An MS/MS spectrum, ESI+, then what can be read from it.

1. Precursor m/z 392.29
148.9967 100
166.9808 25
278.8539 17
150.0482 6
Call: Reads as siloxane background ion. This scan alone may not settle the call. Estimated probability 0.93. Elutes at 2.5 min.

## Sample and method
Sample origin: Thalassiosira pseudonana
Acquired on: Thermo Scientific LTQ FT Ultra
Extract: 90:10 water:acetonitrile
Method: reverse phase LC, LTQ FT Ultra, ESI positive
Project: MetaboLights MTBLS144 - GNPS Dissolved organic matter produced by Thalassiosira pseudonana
